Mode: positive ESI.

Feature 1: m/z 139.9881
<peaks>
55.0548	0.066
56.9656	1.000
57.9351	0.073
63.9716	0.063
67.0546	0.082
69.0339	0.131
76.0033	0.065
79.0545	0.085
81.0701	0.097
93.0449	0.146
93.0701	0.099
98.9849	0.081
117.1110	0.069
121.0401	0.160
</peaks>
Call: Formula: undetermined. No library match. Observed at 23.2 min.

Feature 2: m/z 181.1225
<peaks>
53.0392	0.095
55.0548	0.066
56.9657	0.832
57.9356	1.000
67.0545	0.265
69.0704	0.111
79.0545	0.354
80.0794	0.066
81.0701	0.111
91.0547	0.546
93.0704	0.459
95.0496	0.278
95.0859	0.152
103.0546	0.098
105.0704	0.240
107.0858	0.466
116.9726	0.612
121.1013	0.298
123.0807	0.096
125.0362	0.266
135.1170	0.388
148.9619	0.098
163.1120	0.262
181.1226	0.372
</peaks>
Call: Ion C11H17O2+, likely [M+H]+ of C11H16O2; structure open. (p = 0.75). Observed at 23.2 min.
Assigned peaks: 53.0392 = C4H5+ | 55.0548 = C4H7+ | 67.0545 = C5H7+ | 69.0704 = C5H9+ | 79.0545 = C6H7+ | 81.0701 = C6H9+ | 91.0547 = C7H7+ | 93.0704 = C7H9+ | 95.0496 = C6H7O+ | 95.0859 = C7H11+ | 103.0546 = C8H7+ | 105.0704 = C8H9+ | 107.0858 = C8H11+ | 121.1013 = C9H13+ | 123.0807 = C8H11O+ | 135.1170 = C10H15+ | 163.1120 = C11H15O+ | 181.1226 = C11H17O2+ (precursor)
Chance of each structure for C11H16O2 [M+H]+: Dihydroactinidiolide, CC1(C)CCCC2(C)OC(=O)C=C12 0.17 | not listed 0.83

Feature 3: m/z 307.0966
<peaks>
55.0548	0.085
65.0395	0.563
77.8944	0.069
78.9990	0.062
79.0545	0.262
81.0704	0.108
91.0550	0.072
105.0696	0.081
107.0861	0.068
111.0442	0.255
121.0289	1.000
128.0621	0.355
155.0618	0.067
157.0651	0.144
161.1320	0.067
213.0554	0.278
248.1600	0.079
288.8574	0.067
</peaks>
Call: Ion C19H15O4+, likely [M+H]+ of C19H14O4; structure open. (p = 0.79). Observed at 23.3 min.
Assigned peaks: 55.0548 = C4H7+ | 65.0395 = C5H5+ | 79.0545 = C6H7+ | 91.0550 = C7H7+ | 105.0696 = C8H9+ | 111.0442 = C6H7O2+ | 121.0289 = C7H5O2+ | 128.0621 = C10H8+• | 157.0651 = C11H9O+ | 213.0554 = C13H9O3+
Chance of each structure for C19H14O4 [M+H]+: Cc1ccc2occ(C=CC(=O)c3ccccc3O)c(=O)c2c1 0.08 | O=C(c1ccccc1O)c1cc(-c2ccc(O)cc2)ccc1O 0.05 | not listed 0.87

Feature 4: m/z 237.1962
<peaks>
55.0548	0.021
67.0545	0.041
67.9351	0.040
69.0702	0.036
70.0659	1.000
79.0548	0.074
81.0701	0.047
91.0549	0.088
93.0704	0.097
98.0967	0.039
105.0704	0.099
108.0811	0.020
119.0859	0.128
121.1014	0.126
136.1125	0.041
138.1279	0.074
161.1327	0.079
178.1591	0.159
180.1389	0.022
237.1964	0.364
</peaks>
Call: Ion C14H25N2O+, likely [M+H]+ of C14H24N2O; structure open. (p = 0.76). Observed at 23.0 min.
Assigned peaks: 67.0545 = C5H7+ | 70.0659 = C4H8N+ | 79.0548 = C6H7+ | 81.0701 = C6H9+ | 91.0549 = C7H7+ | 93.0704 = C7H9+ | 105.0704 = C8H9+ | 119.0859 = C9H11+ | 121.1014 = C9H13+ | 136.1125 = C9H14N+ | 138.1279 = C9H16N+ | 161.1327 = C12H17+ | 178.1591 = C12H20N+ | 237.1964 = C14H25N2O+ (precursor)

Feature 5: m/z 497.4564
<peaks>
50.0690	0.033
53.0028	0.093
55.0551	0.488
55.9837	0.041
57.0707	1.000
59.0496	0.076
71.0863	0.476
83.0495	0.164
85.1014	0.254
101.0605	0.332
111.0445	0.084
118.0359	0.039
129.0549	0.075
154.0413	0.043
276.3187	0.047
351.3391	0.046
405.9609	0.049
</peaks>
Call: Ion formula probably C31H61O4+. Class: Fatty Acyls. (p = 0.81). Observed at 23.1 min.
Assigned peaks: 53.0028 = C3HO+ | 55.0551 = C4H7+ | 57.0707 = C4H9+ | 59.0496 = C3H7O+ | 71.0863 = C5H11+ | 83.0495 = C5H7O+ | 85.1014 = C6H13+ | 101.0605 = C5H9O2+ | 111.0445 = C6H7O2+ | 129.0549 = C6H9O3+

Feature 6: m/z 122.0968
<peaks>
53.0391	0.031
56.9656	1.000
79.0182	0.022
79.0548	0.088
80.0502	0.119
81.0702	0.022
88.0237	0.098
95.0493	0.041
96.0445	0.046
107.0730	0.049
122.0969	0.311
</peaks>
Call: Ion formula probably C8H12N+. A better scan would help confirm this. Much of the strong signal is not assigned to this ion. Observed at 22.9 min.

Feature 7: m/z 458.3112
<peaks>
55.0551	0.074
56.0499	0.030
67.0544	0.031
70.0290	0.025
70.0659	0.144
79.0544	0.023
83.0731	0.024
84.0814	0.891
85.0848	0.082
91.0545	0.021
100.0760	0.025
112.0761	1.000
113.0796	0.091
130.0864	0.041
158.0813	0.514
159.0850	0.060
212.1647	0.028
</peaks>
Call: Formula candidates: C24H44NO7+ (75% of fragment height). Assuming C24H44NO7+: peaks explained: 158.0813 C7H12NO3+, 55.0551 C4H7+. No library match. Observed at 22.9 min.

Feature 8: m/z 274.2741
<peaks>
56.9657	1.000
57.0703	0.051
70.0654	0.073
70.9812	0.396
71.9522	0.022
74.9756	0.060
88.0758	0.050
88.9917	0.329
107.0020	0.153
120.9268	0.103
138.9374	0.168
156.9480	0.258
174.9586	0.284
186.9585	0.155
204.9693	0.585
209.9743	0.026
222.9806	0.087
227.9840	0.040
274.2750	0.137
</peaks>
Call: Ion C16H36NO2+, likely [M+NH4]+ of C16H32O2; structure open. Much of the strong signal is not assigned to this ion. Observed at 23.1 min.

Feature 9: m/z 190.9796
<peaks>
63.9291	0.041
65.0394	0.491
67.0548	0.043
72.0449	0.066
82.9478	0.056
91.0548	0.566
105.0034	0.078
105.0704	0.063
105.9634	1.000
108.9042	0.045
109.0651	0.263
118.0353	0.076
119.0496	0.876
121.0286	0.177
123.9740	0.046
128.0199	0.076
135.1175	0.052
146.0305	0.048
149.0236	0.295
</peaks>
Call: Formula: undetermined. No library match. Observed at 23.3 min.

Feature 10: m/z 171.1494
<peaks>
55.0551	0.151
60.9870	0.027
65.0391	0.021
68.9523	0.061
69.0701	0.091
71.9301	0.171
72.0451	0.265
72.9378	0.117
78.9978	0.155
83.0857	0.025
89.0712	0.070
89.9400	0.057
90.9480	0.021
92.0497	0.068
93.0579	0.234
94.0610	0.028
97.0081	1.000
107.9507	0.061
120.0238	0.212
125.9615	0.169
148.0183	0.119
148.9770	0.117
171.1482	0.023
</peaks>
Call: Ion formula probably C9H19N2O+. The call may need more than this one scan. Much of the strong signal is not assigned to this ion. Observed at 22.9 min.

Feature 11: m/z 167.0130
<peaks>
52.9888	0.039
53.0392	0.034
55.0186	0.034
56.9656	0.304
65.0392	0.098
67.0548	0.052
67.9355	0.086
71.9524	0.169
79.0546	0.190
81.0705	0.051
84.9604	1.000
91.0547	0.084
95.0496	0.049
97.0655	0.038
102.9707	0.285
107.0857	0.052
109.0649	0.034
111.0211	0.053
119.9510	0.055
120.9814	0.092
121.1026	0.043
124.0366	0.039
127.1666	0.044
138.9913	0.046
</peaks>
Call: Reads as calcium adduct ion (CaC5H7N2O2+). (p = 0.75). Observed at 23.0 min.

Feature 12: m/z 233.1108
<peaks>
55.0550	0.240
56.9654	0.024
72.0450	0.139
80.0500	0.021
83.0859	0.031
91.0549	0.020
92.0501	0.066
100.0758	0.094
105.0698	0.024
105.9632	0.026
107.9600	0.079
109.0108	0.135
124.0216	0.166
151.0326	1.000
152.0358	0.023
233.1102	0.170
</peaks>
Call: Likely N-Cyclohexyl-1,3-benzothiazol-2-amine, c1ccc2sc(NC3CCCCC3)nc2c1 (C13H16N2S, [M+H]+). Class: Benzothiazoles. (p = 0.75). Observed at 22.9 min.
Assigned peaks: 55.0550 = C4H7+ | 92.0501 = C6H6N+ | 109.0108 = C6H5S+ | 124.0216 = C6H6NS+ | 151.0326 = C7H7N2S+ | 233.1102 = C13H17N2S+ (precursor)
Chance of each structure for C13H16N2S [M+H]+: N-Cyclohexyl-1,3-benzothiazol-2-amine, c1ccc2sc(NC3CCCCC3)nc2c1 0.75 | not listed 0.25

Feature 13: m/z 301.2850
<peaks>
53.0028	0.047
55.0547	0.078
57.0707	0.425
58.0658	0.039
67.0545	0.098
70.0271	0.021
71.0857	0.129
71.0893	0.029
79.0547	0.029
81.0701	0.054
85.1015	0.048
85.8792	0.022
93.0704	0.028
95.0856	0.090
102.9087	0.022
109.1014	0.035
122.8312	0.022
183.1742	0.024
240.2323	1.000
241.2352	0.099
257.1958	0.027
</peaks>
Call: Likely lauramidopropyl dimethylamine oxide, CCCCCCCCCCCC(=O)NCCC[N+](C)(C)[O-] or a close isomer (C17H36N2O2, [M+H]+). (p = 0.74). Observed at 23.1 min.
Assigned peaks: 53.0028 = C3HO+ | 55.0547 = C4H7+ | 57.0707 = C4H9+ | 67.0545 = C5H7+ | 71.0857 = C5H11+ | 81.0701 = C6H9+ | 85.1015 = C6H13+ | 95.0856 = C7H11+ | 240.2323 = C15H30NO+
Chance of each structure for C17H36N2O2 [M+H]+: lauramidopropyl dimethylamine oxide, CCCCCCCCCCCC(=O)NCCC[N+](C)(C)[O-] 0.74 | not listed 0.26

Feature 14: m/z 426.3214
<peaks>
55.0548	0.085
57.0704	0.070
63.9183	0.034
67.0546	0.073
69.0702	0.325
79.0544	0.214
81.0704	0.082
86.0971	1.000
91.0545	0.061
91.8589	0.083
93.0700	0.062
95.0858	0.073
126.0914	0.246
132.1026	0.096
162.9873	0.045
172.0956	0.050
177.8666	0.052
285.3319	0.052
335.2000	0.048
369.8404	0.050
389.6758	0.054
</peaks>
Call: Ion C24H44NO5+, likely [M+H]+ of C24H43NO5; structure open. Class: Carboxylic acids and derivatives. (p = 0.71). Observed at 23.0 min.
Assigned peaks: 55.0548 = C4H7+ | 57.0704 = C4H9+ | 67.0546 = C5H7+ | 69.0702 = C5H9+ | 79.0544 = C6H7+ | 81.0704 = C6H9+ | 86.0971 = C5H12N+ | 91.0545 = C7H7+ | 93.0700 = C7H9+ | 95.0858 = C7H11+ | 126.0914 = C7H12NO+ | 132.1026 = C6H14NO2+

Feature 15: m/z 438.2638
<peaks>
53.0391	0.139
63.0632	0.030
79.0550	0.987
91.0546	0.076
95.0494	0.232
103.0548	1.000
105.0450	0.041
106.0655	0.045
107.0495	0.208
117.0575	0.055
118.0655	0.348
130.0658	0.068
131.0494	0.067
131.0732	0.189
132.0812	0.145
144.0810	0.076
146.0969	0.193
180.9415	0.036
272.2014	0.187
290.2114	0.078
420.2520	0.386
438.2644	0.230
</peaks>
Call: Ion formula probably C27H36NO4+. (p = 0.61). Observed at 23.0 min.
Assigned peaks: 53.0391 = C4H5+ | 79.0550 = C6H7+ | 91.0546 = C7H7+ | 95.0494 = C6H7O+ | 103.0548 = C8H7+ | 106.0655 = C7H8N+ | 107.0495 = C7H7O+ | 118.0655 = C8H8N+ | 130.0658 = C9H8N+ | 131.0494 = C9H7O+ | 131.0732 = C9H9N+• | 132.0812 = C9H10N+ | 144.0810 = C10H10N+ | 146.0969 = C10H12N+ | 272.2014 = C18H26NO+ | 290.2114 = C18H28NO2+ | 438.2644 = C27H36NO4+ (precursor)

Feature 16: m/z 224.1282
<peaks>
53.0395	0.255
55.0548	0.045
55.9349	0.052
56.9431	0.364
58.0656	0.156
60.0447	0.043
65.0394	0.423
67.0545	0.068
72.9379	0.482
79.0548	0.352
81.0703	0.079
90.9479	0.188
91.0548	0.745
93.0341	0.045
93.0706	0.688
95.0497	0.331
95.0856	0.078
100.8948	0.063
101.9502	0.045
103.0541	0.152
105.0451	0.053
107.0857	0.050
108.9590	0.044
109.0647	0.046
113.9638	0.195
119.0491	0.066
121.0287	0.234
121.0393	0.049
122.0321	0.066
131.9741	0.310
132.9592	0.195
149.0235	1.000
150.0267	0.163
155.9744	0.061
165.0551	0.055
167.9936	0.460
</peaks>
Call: The ion is C12H18NO3+. Much of the strong signal is not assigned to this ion. Observed at 23.2 min.

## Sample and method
Mass spectrometer: Thermo-Fisher Q-Orbitrap MS/MS
Preparation in this study: UHPLC-Q-Exactive Orbitrap MS/MS of Chinese medicine extracts.
Data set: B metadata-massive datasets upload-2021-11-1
